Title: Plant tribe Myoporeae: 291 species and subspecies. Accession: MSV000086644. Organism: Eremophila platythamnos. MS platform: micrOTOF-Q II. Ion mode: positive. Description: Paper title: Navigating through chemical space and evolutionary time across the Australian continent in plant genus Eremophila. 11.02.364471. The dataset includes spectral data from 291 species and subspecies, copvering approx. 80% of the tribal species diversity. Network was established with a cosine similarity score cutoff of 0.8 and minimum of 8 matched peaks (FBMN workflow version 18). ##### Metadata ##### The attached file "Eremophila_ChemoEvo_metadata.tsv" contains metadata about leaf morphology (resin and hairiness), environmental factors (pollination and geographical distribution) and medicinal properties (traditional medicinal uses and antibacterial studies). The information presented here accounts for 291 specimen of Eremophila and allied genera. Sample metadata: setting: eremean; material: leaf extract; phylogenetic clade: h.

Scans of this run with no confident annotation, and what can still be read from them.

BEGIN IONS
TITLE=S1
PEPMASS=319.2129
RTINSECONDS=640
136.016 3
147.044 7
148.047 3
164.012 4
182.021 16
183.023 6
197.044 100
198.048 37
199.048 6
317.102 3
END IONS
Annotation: Likely calcium adduct ion: CaC15H35O4+. Estimated probability 0.63.

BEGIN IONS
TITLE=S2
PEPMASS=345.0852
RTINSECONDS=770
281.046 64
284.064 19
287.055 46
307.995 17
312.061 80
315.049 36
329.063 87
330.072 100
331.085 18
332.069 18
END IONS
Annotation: Reads as metal adduct ion. Estimated probability 0.63.

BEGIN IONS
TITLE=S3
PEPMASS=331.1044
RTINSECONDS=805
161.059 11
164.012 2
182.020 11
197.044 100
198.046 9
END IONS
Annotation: Reads as metal adduct ion. Estimated probability 0.58.

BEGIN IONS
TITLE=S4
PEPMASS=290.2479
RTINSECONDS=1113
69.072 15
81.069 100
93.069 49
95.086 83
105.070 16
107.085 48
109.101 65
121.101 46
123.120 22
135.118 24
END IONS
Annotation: Tentative composition C19H32NO+. Estimated probability 0.79.
Peak formulas, by exact mass: 69.072 C5H9+; 81.069 C6H9+; 93.069 C7H9+ (loss of C12H23NO); 95.086 C7H11+ (loss of C12H21NO); 105.070 C8H9+ (loss of C11H23NO); 107.085 C8H11+ (loss of C11H21NO); 109.101 C8H13+ (loss of C11H19NO); 121.101 C9H13+ (loss of C10H19NO); 135.118 C10H15+ (loss of C9H17NO)

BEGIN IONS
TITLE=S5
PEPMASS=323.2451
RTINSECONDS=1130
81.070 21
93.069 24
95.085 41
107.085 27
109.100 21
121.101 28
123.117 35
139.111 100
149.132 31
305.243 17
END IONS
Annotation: Tentative composition C16H35O6+. The call may need more than this one scan. Estimated probability 0.50.
Peak formulas, by exact mass: 81.070 C6H9+; 93.069 C7H9+; 95.085 C7H11+; 107.085 C8H11+; 109.100 C8H13+; 121.101 C9H13+; 123.117 C9H15+; 139.111 C9H15O+ (loss of C7H20O5); 149.132 C11H17+ (loss of C5H18O6)

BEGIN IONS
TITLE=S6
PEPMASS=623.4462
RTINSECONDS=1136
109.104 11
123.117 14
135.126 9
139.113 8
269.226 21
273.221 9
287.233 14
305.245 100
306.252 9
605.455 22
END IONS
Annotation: Tentative composition C36H63O8+. This scan alone may not settle the call. Estimated probability 0.75.
Peak formulas, by exact mass: 123.117 C9H15+; 139.113 C9H15O+; 269.226 C20H29+; 273.221 C19H29O+; 305.245 C20H33O2+

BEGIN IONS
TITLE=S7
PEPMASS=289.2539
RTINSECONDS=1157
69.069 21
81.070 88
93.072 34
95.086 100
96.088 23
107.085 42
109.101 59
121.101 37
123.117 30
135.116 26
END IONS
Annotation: Tentative composition C20H33O+. Estimated probability 0.80.
Peak formulas, by exact mass: 69.069 C5H9+; 81.070 C6H9+; 95.086 C7H11+ (loss of C13H22O); 107.085 C8H11+ (loss of C12H22O); 109.101 C8H13+ (loss of C12H20O); 121.101 C9H13+ (loss of C11H20O); 123.117 C9H15+ (loss of C11H18O); 135.116 C10H15+ (loss of C10H18O)

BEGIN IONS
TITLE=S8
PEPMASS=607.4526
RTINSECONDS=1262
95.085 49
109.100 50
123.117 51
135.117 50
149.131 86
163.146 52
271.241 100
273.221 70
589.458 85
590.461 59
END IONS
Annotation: Tentative composition C36H63O7+. This ion alone may not settle the call. Estimated probability 0.70.
Peak formulas, by exact mass: 95.085 C7H11+; 109.100 C8H13+; 123.117 C9H15+; 135.117 C10H15+; 149.131 C11H17+; 163.146 C12H19+; 271.241 C20H31+; 273.221 C19H29O+

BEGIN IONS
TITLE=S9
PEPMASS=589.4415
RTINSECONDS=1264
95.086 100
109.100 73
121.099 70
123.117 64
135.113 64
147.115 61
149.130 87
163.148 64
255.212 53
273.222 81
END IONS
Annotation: Tentative composition C36H61O6+. This scan alone may not settle the call. Estimated probability 0.77.
Peak formulas, by exact mass: 95.086 C7H11+; 109.100 C8H13+; 123.117 C9H15+; 147.115 C11H15+; 163.148 C12H19+; 255.212 C19H27+; 273.222 C19H29O+
